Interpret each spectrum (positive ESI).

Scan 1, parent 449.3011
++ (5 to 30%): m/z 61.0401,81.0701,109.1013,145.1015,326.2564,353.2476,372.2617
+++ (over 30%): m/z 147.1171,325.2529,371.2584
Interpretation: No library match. Candidate ion formulas, none certain: C25H41N2O5+, score 0.71. Under C25H41N2O5+: fragments: 371.2584 C24H35O3+, 353.2476 C24H33O2+, 325.2529 C23H33O+, 147.1171 C11H15+, 145.1015 C11H13+, 109.1013 C8H13+, 81.0701 C6H9+. Observed at 4.8 min.

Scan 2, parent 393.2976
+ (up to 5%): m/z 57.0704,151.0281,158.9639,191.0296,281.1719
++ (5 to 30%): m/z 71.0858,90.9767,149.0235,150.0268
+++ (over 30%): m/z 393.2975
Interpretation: The ion is C22H42NaO4+. This scan alone may not settle the call. Observed at 7.5 min.

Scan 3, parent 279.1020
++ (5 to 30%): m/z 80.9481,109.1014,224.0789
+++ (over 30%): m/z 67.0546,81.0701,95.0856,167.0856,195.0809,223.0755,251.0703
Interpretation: Ion C18H15O3+, likely [M+H]+ of C18H14O3; structure open. Confidence 0.83. Observed at 5.4 min.
Ranked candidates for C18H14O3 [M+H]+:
0.35 2-ethoxy-3-phenylnaphthalene-1,4-dione, CCOC1=C(c2ccccc2)C(=O)c2ccccc2C1=O
0.05 2-ethoxy-6-phenylnaphthalene-1,4-dione, CCOC1=CC(=O)c2cc(-c3ccccc3)ccc2C1=O
0.60 something else
Annotated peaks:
67.0546 C5H7+
81.0701 C6H9+
167.0856 C13H11+
195.0809 C14H11O+ (C4H4O2 lost)
223.0755 C15H11O2+ (C3H4O lost)
251.0703 C16H11O3+ (C2H4 lost)

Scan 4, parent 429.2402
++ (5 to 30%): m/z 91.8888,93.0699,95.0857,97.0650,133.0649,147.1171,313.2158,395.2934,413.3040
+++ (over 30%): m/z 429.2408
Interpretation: Tentative composition C24H38KO4+. This scan alone may not settle the call. Confidence 0.75. Observed at 4.7 min.
Annotated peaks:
93.0699 C7H9+
95.0857 C7H11+
97.0650 C6H9O+
133.0649 C9H9O+
147.1171 C11H15+
313.2158 C21H29O2+
429.2408 C24H38KO4+ precursor

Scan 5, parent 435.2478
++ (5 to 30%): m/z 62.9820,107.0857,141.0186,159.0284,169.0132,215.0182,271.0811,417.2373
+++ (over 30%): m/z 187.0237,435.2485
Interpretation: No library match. Candidate ion formulas, none certain: C19H41NaO7P+, score 0.19. Mass differences fit H2O to 417.2373. By mass alone: 141.0186 C6H5O4+, 107.0857 C8H11+. Observed at 5.0 min.

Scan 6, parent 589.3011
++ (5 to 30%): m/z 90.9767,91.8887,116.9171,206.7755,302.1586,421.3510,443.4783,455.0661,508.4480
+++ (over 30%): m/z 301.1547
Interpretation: Tentative composition C33H41N4O6+. Class: Tetrapyrroles and derivatives. Confidence 0.51. Observed at 7.5 min.
Ranked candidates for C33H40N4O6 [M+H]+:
0.44 CCC1=C(C)C(=Cc2[nH]c(Cc3[nH]c(C=C4NC(=O)C(C)=C4CC)c(C)c3CCC(=O)O)c(CCC(=O)O)c2C)NC1=O
0.56 something else
Annotated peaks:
301.1547 C17H21N2O3+

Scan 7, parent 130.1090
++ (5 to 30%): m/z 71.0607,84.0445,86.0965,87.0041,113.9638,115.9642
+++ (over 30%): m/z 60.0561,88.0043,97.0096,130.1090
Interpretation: Tentative composition C4H12N5+. Much of the strong signal is not assigned to this ion. Observed at 6.8 min.

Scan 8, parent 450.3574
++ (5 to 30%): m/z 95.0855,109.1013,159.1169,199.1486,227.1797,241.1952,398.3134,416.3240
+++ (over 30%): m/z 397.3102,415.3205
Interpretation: Ion C27H48NO4+, likely [M+NH4]+ of C27H44O4; structure open. Class: Steroids and steroid derivatives. Confidence 0.88. Observed at 5.5 min.
Ranked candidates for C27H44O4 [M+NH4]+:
0.17 3beta,7alpha-Dihydroxy-5-cholestenoate, CC(CCCC(C)C1CCC2C3C(O)C=C4CC(O)CCC4(C)C3CCC12C)C(=O)O
0.03 CC(CCCC(C)C1CCC2C3=CCC4CC(O)CCC4(C)C3CC(O)C21C)C(=O)O (in silico)
0.80 something else
Annotated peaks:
95.0855 C7H11+
109.1013 C8H13+
159.1169 C12H15+
199.1486 C15H19+
227.1797 C17H23+
241.1952 C18H25+
397.3102 C27H41O2+ (2 H2O + NH3 lost)
415.3205 C27H43O3+ (H2O + NH3 lost)

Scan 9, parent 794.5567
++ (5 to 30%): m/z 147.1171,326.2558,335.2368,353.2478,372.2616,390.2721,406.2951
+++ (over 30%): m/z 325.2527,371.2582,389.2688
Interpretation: Tentatively 3,12-Diketocholanic acid, CC(CCC(=O)O)C1CCC2C3CCC4CC(=O)CCC4(C)C3CC(=O)C12C (C24H36O4, [2M+NH4]+). Class: Steroids and steroid derivatives. This ion alone may not settle the call. Confidence 0.57. Observed at 4.8 min.
Annotated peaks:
147.1171 C11H15+
325.2527 C23H33O+
335.2368 C24H31O+
353.2478 C24H33O2+
371.2582 C24H35O3+
389.2688 C24H37O4+
406.2951 C24H40NO4+

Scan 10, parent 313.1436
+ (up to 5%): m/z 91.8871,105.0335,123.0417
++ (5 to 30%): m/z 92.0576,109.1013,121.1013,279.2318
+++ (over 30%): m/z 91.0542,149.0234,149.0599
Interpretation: Ion C19H21O4+, likely [M+H]+ of C19H20O4; structure open. Confidence 0.78. Observed at 5.8 min.
Annotated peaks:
91.0542 C7H7+
105.0335 C7H5O+
109.1013 C8H13+
121.1013 C9H13+
149.0234 C8H5O3+
149.0599 C9H9O2+

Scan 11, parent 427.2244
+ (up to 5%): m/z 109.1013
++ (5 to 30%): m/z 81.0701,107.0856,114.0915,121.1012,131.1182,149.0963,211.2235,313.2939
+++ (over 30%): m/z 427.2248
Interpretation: Tentative composition C24H36KO4+. This scan alone may not settle the call. Observed at 4.8 min.

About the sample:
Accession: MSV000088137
